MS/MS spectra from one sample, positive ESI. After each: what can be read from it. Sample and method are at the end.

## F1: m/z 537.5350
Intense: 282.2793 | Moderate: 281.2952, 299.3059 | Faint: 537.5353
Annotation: Likely N-[2-(hexadecanoylamino)ethyl]hexadecanamide, CCCCCCCCCCCCCCCC(=O)NCCNC(=O)CCCCCCCCCCCCCCC or a close isomer (C34H68N2O2, [M+H]+). (p = 0.73). Observed at 11.1 min.
Possible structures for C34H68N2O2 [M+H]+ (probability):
  0.73 N-[2-(hexadecanoylamino)ethyl]hexadecanamide, CCCCCCCCCCCCCCCC(=O)NCCNC(=O)CCCCCCCCCCCCCCC
  0.04 2-hexyl-N-[2-(2-hexyldecanoylamino)ethyl]decanamide, CCCCCCCCC(CCCCCC)C(=O)NCCNC(=O)C(CCCCCC)CCCCCCCC
  0.23 something else
Peak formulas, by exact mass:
  281.2952: C18H37N2+
  282.2793: C18H36NO+
  299.3059: C18H39N2O+
  537.5353: C34H69N2O2+ precursor

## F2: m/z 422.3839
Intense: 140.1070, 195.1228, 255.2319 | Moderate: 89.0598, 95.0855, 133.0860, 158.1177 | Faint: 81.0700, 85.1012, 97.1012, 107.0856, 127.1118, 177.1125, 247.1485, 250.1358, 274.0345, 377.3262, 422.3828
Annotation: Tentative composition C23H52NO5+. (p = 0.55). Observed at 11.1 min.
Peak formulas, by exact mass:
  85.1012: C6H13+
  95.0855: C7H11+
  97.1012: C7H13+
  107.0856: C8H11+
  158.1177: C8H16NO2+
  195.1228: C8H19O5+
  377.3262: C21H45O5+ (loss of C2H7N)
  422.3828: C23H52NO5+ precursor

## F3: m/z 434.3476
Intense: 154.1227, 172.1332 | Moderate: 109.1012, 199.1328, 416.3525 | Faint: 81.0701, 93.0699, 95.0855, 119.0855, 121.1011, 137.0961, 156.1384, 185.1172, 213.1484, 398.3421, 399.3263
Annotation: Tentative composition C23H48NO6+. This scan alone may not settle the call. (p = 0.73). Observed at 11.2 min.
Peak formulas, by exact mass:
  81.0701: C6H9+
  93.0699: C7H9+
  95.0855: C7H11+
  109.1012: C8H13+
  119.0855: C9H11+
  137.0961: C9H13O+
  154.1227: C9H16NO+
  156.1384: C9H18NO+
  172.1332: C9H18NO2+
  199.1328: C11H19O3+
  213.1484: C12H21O3+

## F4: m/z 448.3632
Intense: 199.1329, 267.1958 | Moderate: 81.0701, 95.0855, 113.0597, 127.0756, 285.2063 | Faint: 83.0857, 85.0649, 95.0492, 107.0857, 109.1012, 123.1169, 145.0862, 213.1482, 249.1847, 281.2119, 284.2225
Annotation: Ion C24H50NO6+, likely [M+NH4]+ of C24H46O6; structure open. This scan alone may not settle the call. (p = 0.92). Observed at 11.2 min.
Peak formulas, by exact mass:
  81.0701: C6H9+
  83.0857: C6H11+
  85.0649: C5H9O+
  95.0492: C6H7O+
  95.0855: C7H11+
  107.0857: C8H11+
  109.1012: C8H13+
  113.0597: C6H9O2+
  123.1169: C9H15+
  127.0756: C7H11O2+
  145.0862: C7H13O3+
  199.1329: C11H19O3+
  213.1482: C12H21O3+

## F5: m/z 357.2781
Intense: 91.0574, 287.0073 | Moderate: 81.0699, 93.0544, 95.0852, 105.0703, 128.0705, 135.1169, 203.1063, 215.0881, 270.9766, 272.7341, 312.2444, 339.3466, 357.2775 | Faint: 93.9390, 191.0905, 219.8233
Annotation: Tentative composition C24H37O2+. This scan alone may not settle the call. Observed at 11.2 min.

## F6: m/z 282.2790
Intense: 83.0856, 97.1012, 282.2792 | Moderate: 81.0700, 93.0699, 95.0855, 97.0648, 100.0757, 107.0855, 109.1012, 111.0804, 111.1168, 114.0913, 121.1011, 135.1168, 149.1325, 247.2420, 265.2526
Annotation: Tentatively the lipid FA 18:1 amide (C18H35NO, [M+H]+). (p = 0.64). Observed at 11.3 min.
Peak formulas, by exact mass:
  81.0700: C6H9+
  83.0856: C6H11+
  93.0699: C7H9+
  95.0855: C7H11+
  97.0648: C6H9O+
  97.1012: C7H13+
  100.0757: C5H10NO+
  107.0855: C8H11+
  109.1012: C8H13+
  111.0804: C7H11O+
  111.1168: C8H15+
  114.0913: C6H12NO+
  121.1011: C9H13+
  135.1168: C10H15+
  149.1325: C11H17+
  247.2420: C18H31+ (loss of H2O + NH3)
  265.2526: C18H33O+ (loss of NH3)
  282.2792: C18H36NO+ precursor

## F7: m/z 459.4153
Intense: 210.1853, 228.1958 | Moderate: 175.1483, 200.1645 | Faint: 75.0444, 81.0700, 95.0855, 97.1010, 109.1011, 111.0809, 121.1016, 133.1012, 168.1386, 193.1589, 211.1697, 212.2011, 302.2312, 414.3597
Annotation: Tentative composition C26H55N2O4+. This ion alone may not settle the call. (p = 0.73). Observed at 11.3 min.
Peak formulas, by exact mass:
  75.0444: C3H7O2+
  81.0700: C6H9+
  95.0855: C7H11+
  97.1010: C7H13+
  109.1011: C8H13+
  111.0809: C7H11O+
  121.1016: C9H13+
  133.1012: C10H13+
  168.1386: C10H18NO+
  175.1483: C13H19+
  193.1589: C13H21O+
  200.1645: C11H22NO2+
  210.1853: C13H24NO+
  211.1697: C13H23O2+
  212.2011: C13H26NO+
  228.1958: C13H26NO2+

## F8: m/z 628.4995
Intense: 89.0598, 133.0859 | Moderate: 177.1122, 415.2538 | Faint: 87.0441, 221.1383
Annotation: [M+NH4]+ of C32H66O10; a weak lead is CCCCCCCCCCCCCCOCCOCCOCCOCCOCCOCCOCCOCCOCCO or something close to it. (p = 0.66). Observed at 11.3 min.
Possible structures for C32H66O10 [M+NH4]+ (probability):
  0.66 CCCCCCCCCCCCCCOCCOCCOCCOCCOCCOCCOCCOCCOCCO
  0.34 something else
Peak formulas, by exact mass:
  87.0441: C4H7O2+
  89.0598: C4H9O2+
  133.0859: C6H13O3+
  177.1122: C8H17O4+
  415.2538: C18H39O10+

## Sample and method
Source given for the study: environmental samples
Acquired on: Q Exactive
Study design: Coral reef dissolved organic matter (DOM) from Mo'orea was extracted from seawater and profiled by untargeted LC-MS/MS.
Material: seawater DOM (PPL extract)
Method: Q Exactive LC-MS/MS, PPL extract
Setting: coral reef, Mo'orea
Study: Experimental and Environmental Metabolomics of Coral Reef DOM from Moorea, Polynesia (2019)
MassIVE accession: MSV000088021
